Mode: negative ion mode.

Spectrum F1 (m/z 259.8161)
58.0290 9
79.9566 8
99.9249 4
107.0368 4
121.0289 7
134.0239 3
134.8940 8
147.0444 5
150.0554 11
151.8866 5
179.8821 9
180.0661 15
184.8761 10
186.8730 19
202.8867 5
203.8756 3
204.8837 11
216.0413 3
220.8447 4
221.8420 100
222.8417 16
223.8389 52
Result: Reads as inorganic or metal-containing ion. A better scan would help confirm this. Estimated probability 0.74. CE 50.

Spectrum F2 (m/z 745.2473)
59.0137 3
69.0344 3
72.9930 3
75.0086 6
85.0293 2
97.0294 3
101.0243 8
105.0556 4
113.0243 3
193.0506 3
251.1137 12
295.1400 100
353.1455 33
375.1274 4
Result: Small ions: 101.0243 C4H5O3-, 75.0086 C2H3O3-. Formula candidates: C29H45O22- 0.14; C35H41N2O16- 0.08. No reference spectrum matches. CE 40.

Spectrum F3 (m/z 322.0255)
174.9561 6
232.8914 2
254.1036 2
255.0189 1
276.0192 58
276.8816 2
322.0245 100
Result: Losses from the precursor: CH2O2 to 276.0192. Formula candidates: C10H14NO7P2- 0.36; C10H12NO9S- 0.19. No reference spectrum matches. CE 10.

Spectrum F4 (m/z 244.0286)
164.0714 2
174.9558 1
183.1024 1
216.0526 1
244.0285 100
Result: Ion formula probably C9H10NO5S-. CE 10.

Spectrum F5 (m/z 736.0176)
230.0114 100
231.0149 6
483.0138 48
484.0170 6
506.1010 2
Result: Formula candidates: C21H24NO24P2- 0.08. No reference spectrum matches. CE 20.

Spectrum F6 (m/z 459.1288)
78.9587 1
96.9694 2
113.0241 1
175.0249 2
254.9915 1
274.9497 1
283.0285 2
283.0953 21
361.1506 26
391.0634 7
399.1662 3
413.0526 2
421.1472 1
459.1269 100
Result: Losses from the precursor: C5H8 to 391.0634, H3PO4 to 361.1506, C6H8O6 to 283.0953. Formula candidates: C16H28O13P- 0.65. If C16H28O13P-: fragments: 391.0634 C11H20O13P-, 361.1506 C16H25O9-, 283.0953 C10H20O7P-, 254.9915 C6H8O9P-, 175.0249 C6H7O6-, 113.0241 C5H5O3-, 96.9694 H2O4P-. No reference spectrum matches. CE 15.

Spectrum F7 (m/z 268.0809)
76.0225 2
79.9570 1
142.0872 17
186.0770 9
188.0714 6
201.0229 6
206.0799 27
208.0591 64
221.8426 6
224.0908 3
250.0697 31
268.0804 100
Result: Losses from the precursor: H2O to 250.0697, C2H4O2 to 208.0591. No formula scored well. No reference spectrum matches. CE 20.

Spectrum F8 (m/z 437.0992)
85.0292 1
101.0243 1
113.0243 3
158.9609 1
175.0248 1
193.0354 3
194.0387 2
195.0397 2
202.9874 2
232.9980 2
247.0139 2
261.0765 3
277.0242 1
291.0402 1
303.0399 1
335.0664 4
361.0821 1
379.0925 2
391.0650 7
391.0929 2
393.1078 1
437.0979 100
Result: Losses from the precursor: CO2 to 393.1078, CH2O2 to 391.0929, C6H10O4 to 291.0402. Small ions: 113.0243 C5H5O3-, 101.0243 C4H5O3-, 85.0292 C4H5O2-. Formula candidates: C15H22N2O11P- 0.16. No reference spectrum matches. CE 25.

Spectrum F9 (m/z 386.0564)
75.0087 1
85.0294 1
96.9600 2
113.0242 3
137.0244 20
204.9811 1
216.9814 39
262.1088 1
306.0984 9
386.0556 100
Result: Losses from the precursor: SO3 to 306.0984. Formula candidates: C15H16NO9S- 0.83. Top candidate: [M-H]- of C15H17NO9S. If C15H16NO9S-: peaks explained: 306.0984 C15H16NO6-, 216.9814 C7H5O6S-, 137.0244 C7H5O3-, 113.0242 C5H5O3-, 96.9600 HO4S-. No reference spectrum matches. CE 25.

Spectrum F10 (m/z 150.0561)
93.0345 2 C6H5O- (C2H3NO lost)
103.9312 1
150.0560 100 C8H8NO2- (precursor)
Result: Ion C8H8NO2-, likely [M-H]- of C8H9NO2; structure open. Estimated probability 0.93. CE 10.

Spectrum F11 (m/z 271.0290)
191.0352 1 C10H7O4- (CH4O2S lost)
191.0714 6 C11H11O3- (SO3 lost)
271.0285 100 C11H11O6S- (precursor)
Result: Ion formula probably C11H11O6S-. Estimated probability 0.66. CE 15.

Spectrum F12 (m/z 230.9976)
110.9756 2
151.0400 100 C8H7O3- (SO3 lost)
184.9503 6
230.9971 27 C8H7O6S- (precursor)
Result: Ion C8H7O6S-, likely [M-H]- of C8H8O6S; structure open. Estimated probability 0.73. CE 20.

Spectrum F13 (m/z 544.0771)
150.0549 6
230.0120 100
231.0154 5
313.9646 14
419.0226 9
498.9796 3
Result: Formula candidates: C21H22NO14S- 0.69. Top candidate: [M-H]- of C21H23NO14S. If C21H22NO14S-: fragment formulas: 419.0226 C18H11O12-, 230.0120 C8H8NO5S-, 150.0549 C8H8NO2-. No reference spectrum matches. CE 25.

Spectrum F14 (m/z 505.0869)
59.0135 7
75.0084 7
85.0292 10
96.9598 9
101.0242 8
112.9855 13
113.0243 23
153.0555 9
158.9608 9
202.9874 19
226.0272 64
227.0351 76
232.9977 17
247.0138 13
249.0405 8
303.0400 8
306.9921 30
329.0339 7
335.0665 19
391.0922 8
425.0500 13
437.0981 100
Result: Small ions: 113.0243 C5H5O3-, 101.0242 C4H5O3-, 85.0292 C4H5O2-, 75.0084 C2H3O3-, 59.0135 C2H3O2-. No formula scored well. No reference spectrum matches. CE 40.

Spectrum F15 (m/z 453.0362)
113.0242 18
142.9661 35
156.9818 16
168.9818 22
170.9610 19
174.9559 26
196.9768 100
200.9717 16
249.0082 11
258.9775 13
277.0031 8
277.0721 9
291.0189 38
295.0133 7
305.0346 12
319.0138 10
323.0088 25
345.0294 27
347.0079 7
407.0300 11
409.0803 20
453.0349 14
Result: Losses from the precursor: CH2O2 to 407.0300. Small ions: 113.0242 C5H5O3-. Formula candidates: C15H19O12P2- 0.37. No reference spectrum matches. CE 30.

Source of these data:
Source given for the study: Homo sapiens
Study: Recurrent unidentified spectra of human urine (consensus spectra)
